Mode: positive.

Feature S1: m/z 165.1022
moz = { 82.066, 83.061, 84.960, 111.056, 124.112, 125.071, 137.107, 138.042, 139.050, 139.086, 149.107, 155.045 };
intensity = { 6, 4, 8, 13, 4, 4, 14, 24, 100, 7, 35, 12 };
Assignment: Tentative composition C9H13N2O+. Much of the strong signal is not assigned to this ion. It comes off at 8.7 min.

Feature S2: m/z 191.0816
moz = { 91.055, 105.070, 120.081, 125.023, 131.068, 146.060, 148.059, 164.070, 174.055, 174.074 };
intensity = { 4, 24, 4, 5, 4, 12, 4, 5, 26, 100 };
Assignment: Ion C10H11N2O2+, likely [M+H]+ of C10H10N2O2; structure open. Much of the strong signal is not assigned to this ion. It comes off at 8.4 min.

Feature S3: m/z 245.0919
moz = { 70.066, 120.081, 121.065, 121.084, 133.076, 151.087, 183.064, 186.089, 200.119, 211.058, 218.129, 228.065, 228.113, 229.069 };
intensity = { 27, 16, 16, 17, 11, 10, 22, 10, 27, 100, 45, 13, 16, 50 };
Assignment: Low-mass fragments fit 151.087 C8H11N2O+, 133.076 C8H9N2+, 121.065 C8H9O+, 120.081 C8H10N+. Commonly read as 120.081 (phenylalanine immonium), though other structures fit. It comes off at 8.7 min.

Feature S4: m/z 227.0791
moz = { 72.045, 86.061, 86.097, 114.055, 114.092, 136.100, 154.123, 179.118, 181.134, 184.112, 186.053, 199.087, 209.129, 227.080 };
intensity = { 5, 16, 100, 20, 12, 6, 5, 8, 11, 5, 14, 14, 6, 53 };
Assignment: Tentative composition C11H12N2NaO2+. The call may need more than this one scan. It comes off at 8.5 min.

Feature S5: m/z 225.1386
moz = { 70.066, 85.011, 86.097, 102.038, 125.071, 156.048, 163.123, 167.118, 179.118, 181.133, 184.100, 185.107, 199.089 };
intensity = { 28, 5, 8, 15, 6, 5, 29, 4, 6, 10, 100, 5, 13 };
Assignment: Ion C15H17N2+, likely [M+H]+ of C15H16N2; structure open. It comes off at 8.6 min.
Peak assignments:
70.066: C4H8N+ loss of C11H9N
86.097: C5H12N+ loss of C10H5N
184.100: C12H12N2+•
185.107: C12H13N2+ loss of C3H4

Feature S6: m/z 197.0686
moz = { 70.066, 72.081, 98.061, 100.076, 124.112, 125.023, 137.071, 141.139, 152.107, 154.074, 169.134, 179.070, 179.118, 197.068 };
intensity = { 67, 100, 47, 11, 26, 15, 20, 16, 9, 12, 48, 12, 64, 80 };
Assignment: Low-mass fragments fit 125.023 C6H5O3+, 100.076 C5H10NO+, 98.061 C5H8NO+, 72.081 C4H10N+. It comes off at 8.7 min.

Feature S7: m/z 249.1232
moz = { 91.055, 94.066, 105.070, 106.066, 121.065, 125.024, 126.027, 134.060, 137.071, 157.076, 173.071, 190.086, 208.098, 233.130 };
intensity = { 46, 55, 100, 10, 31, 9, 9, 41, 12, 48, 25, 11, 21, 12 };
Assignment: Tentative composition C13H17N2O3+. This ion alone may not settle the call. It comes off at 8.2 min.
Peak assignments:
91.055: C7H7+ loss of C6H10N2O3
94.066: C6H8N+ loss of C7H9NO3
105.070: C8H9+ loss of C5H8N2O3
106.066: C7H8N+ loss of C6H9NO3
121.065: C8H9O+ loss of C5H8N2O2
125.024: C6H5O3+ loss of C7H12N2
134.060: C8H8NO+ loss of C5H9NO2
137.071: C7H9N2O+ loss of C6H8O2
157.076: C10H9N2+ loss of C3H8O3
173.071: C10H9N2O+ loss of C3H8O2
190.086: C11H12NO2+ loss of C2H5NO
208.098: C11H14NO3+ loss of C2H3N

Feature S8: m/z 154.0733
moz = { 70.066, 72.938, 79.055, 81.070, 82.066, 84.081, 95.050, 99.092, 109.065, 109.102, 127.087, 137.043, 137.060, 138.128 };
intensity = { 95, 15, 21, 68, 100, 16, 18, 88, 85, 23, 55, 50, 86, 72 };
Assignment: Low-mass fragments fit 109.065 C7H9O+, 99.092 C5H11N2+, 95.050 C6H7O+, 84.081 C5H10N+, 82.066 C5H8N+, 81.070 C6H9+, 79.055 C6H7+. Commonly read as 84.081 (lysine or pipecolate immonium), though other structures fit. It comes off at 8.8 min.

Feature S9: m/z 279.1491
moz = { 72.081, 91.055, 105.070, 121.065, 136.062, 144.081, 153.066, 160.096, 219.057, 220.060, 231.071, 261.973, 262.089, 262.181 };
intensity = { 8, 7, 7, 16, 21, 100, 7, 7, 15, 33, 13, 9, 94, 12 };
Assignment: Low-mass fragments fit 144.081 C10H10N+, 121.065 C8H9O+, 105.070 C8H9+, 91.055 C7H7+. It comes off at 8.5 min.

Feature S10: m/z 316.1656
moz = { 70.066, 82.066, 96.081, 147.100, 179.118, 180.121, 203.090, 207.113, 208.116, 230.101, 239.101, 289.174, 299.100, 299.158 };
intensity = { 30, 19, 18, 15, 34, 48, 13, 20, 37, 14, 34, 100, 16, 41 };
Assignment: Low-mass fragments fit 96.081 C6H10N+, 82.066 C5H8N+. It comes off at 8.6 min.

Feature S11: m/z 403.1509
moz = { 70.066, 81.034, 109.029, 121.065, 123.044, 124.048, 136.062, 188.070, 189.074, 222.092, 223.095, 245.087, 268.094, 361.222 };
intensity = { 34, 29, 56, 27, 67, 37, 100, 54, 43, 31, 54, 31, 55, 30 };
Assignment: Low-mass fragments fit 136.062 C5H6N5+, 123.044 C7H7O2+, 121.065 C8H9O+, 109.029 C6H5O2+, 81.034 C5H5O+. Commonly read as 136.062 (protonated adenine), though other structures fit. It comes off at 8.1 min.

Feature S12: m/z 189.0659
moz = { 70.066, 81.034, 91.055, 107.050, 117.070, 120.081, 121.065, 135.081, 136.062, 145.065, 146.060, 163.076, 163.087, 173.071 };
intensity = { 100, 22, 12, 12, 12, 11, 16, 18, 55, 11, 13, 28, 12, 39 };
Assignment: Tentative composition C10H9N2O2+. It comes off at 8.5 min.

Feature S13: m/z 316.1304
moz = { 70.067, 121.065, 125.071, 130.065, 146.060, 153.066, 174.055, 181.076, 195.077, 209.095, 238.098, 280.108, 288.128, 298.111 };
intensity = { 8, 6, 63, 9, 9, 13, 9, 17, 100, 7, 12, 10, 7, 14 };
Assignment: Low-mass fragments fit 153.066 C7H9N2O2+, 130.065 C9H8N+, 125.071 C6H9N2O+, 121.065 C8H9O+. It comes off at 8.7 min.

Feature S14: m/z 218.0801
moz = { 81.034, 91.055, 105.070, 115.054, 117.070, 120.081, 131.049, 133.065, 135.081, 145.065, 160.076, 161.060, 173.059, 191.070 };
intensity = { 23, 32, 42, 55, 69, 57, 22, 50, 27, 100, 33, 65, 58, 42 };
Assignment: Precursor loses HCN to 191.070, CH3NO to 173.059. Low-mass fragments fit 135.081 C9H11O+, 120.081 C8H10N+, 117.070 C9H9+, 115.054 C9H7+, 105.070 C8H9+, 91.055 C7H7+, 81.034 C5H5O+. Commonly read as 120.081 (phenylalanine immonium), 91.055 (benzyl or tropylium), though other structures fit. It comes off at 8.5 min.

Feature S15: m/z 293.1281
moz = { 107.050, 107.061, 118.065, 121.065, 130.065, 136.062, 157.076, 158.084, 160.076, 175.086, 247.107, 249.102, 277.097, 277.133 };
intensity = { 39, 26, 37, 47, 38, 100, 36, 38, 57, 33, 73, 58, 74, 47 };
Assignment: Tentative composition C18H17N2O2+. A better scan would help confirm this. It comes off at 8.2 min.
Peak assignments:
107.050: C7H7O+ loss of C11H10N2O
107.061: C6H7N2+ loss of C12H10O2
118.065: C8H8N+ loss of C10H9NO2
121.065: C8H9O+ loss of C10H8N2O
130.065: C9H8N+ loss of C9H9NO2
157.076: C10H9N2+ loss of C8H8O2
158.084: C10H10N2+•
160.076: C10H10NO+ loss of C8H7NO
175.086: C10H11N2O+ loss of C8H6O
249.102: C16H13N2O+ loss of C2H4O
277.097: C17H13N2O2+ loss of CH4

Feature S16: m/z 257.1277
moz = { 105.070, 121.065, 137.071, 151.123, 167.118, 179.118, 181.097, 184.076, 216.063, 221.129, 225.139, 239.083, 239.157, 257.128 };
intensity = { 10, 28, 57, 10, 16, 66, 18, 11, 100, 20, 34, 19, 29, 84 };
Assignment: Tentative composition C15H17N2O2+. A better scan would help confirm this. It comes off at 8.4 min.

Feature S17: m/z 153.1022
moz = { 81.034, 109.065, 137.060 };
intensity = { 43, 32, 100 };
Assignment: Tentative composition C8H13N2O+. Much of the strong signal is not assigned to this ion. It comes off at 8.5 min.

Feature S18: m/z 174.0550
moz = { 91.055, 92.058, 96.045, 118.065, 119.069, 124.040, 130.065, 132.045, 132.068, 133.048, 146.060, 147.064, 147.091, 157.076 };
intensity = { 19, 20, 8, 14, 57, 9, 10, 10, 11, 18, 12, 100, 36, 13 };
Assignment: Ion C10H8NO2+, likely [M+H]+ of C10H7NO2; structure open. Much of the strong signal is not assigned to this ion. It comes off at 8.3 min.

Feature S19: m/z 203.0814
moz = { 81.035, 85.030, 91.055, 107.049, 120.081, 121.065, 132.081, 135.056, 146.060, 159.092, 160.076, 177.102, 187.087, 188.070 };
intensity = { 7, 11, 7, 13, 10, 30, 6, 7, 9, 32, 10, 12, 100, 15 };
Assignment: Ion C11H11N2O2+, likely [M+H]+ of C11H10N2O2; structure open. It comes off at 8.6 min.

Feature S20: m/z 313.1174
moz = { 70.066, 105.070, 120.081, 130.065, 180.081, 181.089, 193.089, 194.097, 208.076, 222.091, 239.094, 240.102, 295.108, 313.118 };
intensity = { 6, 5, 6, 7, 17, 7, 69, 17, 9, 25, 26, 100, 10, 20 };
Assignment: Ion C17H17N2O4+, likely [M+H]+ of C17H16N2O4; structure open. It comes off at 8.3 min.
Ranked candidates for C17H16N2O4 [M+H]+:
0.17 O=C(O)C1Cc2c([nH]c3ccccc23)C(c2ccc(CO)o2)N1 (in silico)
0.04 NC(=O)C1C2C3COC(O3)C(=O)C2C2c3ccccc3C=CN12
0.79 not listed
Peak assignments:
70.066: C4H8N+
105.070: C8H9+
120.081: C8H10N+ loss of C9H7NO4
130.065: C9H8N+ loss of C8H9NO4
180.081: C13H10N+ loss of C4H7NO4
193.089: C14H11N+•
194.097: C14H12N+ loss of C3H5NO4
208.076: C14H10NO+ loss of C3H7NO3
222.091: C15H12NO+ loss of C2H5NO3
239.094: C15H13NO2+•
240.102: C15H14NO2+ loss of C2H3NO2
295.108: C17H15N2O3+ loss of H2O
313.118: precursor

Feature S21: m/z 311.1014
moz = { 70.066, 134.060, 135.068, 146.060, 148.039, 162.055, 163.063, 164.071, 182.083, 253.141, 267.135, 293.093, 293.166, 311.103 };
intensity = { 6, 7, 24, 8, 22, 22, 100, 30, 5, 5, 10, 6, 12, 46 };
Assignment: Tentative composition C17H15N2O4+. It comes off at 8.6 min.
Peak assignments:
70.066: C4H8N+
134.060: C8H8NO+ loss of C9H7NO3
135.068: C8H9NO+•
146.060: C9H8NO+ loss of C8H7NO3
148.039: C8H6NO2+ loss of C9H9NO2
162.055: C9H8NO2+ loss of C8H7NO2
163.063: C9H9NO2+•
164.071: C9H10NO2+ loss of C8H5NO2
293.093: C17H13N2O3+ loss of H2O
311.103: precursor

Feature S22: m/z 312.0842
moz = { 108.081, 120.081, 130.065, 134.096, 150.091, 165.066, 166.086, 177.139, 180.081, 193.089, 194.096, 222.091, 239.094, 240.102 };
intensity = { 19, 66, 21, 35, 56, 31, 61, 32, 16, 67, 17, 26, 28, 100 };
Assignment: Low-mass fragments fit 150.091 C9H12NO+, 134.096 C9H12N+, 130.065 C9H8N+, 120.081 C8H10N+, 108.081 C7H10N+. Commonly read as 130.065 (indole methylene), 120.081 (phenylalanine immonium), though other structures fit. Tentative formulas, best first: C15H15NNaO5+, score 0.10. It comes off at 8.4 min.

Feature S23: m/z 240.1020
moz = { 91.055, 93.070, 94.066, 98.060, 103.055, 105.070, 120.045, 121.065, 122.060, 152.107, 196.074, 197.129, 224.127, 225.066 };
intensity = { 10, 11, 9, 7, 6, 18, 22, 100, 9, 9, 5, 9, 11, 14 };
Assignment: Tentative composition C15H14NO2+. It comes off at 8.5 min.
Peak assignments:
91.055: C7H7+ loss of C8H7NO2
93.070: C7H9+ loss of C8H5NO2
94.066: C6H8N+ loss of C9H6O2
98.060: C5H8NO+ loss of C10H6O
103.055: C8H7+ loss of C7H7NO2
105.070: C8H9+ loss of C7H5NO2
120.045: C7H6NO+ loss of C8H8O
121.065: C8H9O+ loss of C7H5NO
122.060: C7H8NO+ loss of C8H6O

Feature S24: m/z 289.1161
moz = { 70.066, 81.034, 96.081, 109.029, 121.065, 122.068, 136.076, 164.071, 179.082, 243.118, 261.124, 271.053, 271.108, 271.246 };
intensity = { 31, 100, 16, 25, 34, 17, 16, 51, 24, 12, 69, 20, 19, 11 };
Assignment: Low-mass fragments fit 136.076 C8H10NO+, 121.065 C8H9O+, 109.029 C6H5O2+, 96.081 C6H10N+, 81.034 C5H5O+. Commonly read as 136.076 (tyrosine immonium), though other structures fit. It comes off at 8.5 min.

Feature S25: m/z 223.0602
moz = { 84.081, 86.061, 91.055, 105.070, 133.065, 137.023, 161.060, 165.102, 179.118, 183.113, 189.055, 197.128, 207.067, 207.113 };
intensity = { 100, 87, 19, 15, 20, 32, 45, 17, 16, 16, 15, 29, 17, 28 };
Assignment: Low-mass fragments fit 105.070 C8H9+, 91.055 C7H7+, 86.061 C4H8NO+. Commonly read as 91.055 (benzyl or tropylium), though other structures fit. It comes off at 8.3 min.

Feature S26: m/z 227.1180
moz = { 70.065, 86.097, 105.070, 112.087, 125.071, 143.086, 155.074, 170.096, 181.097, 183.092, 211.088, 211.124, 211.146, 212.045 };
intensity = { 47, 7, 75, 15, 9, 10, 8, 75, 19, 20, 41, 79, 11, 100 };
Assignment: Tentative composition C14H15N2O+. It comes off at 8.3 min.
Peak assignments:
70.065: C4H8N+ loss of C10H7NO
105.070: C8H9+ loss of C6H6N2O
125.071: C6H9N2O+ loss of C8H6
143.086: C11H11+ loss of C3H4N2O
170.096: C12H12N+ loss of C2H3NO
183.092: C12H11N2+ loss of C2H4O
211.088: C13H11N2O+ loss of CH4

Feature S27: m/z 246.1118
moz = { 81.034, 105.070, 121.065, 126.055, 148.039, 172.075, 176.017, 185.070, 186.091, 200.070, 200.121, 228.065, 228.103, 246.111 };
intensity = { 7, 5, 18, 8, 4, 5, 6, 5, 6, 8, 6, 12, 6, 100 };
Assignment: Precursor loses H2O to 228.103, C2H6O to 200.070, C2H4O2 to 186.091. Low-mass fragments fit 126.055 C6H8NO2+, 121.065 C8H9O+, 105.070 C8H9+, 81.034 C5H5O+. It comes off at 8.6 min.

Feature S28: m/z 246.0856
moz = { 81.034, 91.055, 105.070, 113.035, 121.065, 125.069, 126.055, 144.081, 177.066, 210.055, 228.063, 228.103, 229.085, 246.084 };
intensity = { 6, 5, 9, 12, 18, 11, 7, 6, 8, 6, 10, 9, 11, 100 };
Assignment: Low-mass fragments fit 144.081 C10H10N+, 126.055 C6H8NO2+, 121.065 C8H9O+, 113.035 C4H5N2O2+, 91.055 C7H7+, 81.034 C5H5O+. Commonly read as 91.055 (benzyl or tropylium), though other structures fit. It comes off at 8.5 min.

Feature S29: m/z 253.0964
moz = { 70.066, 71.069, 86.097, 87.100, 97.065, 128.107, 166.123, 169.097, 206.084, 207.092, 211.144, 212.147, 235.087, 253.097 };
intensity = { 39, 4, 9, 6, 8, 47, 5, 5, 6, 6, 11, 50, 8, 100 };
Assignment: Precursor loses H2O to 235.087, CH2O2 to 207.092. Low-mass fragments fit 128.107 C7H14NO+, 97.065 C6H9O+, 86.097 C5H12N+, 70.066 C4H8N+. Commonly read as 86.097 (leucine or isoleucine immonium), 70.066 (proline immonium), though other structures fit. It comes off at 8.5 min.

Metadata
MS platform: Q Exactive
Study design: Streptomyces species, including clavulanic acid producers, were grown on solid media and extracted with methanol (M) or PBS. Extracts were compared by untargeted LC-MS/MS to link metabolites to biosynthetic gene clusters. Runs include overexpression and knockout strains versus wild type, several media, environmental samples, media controls and blanks.
Sample metadata: run type: medium control; extract: methanol; medium: YMS
Title: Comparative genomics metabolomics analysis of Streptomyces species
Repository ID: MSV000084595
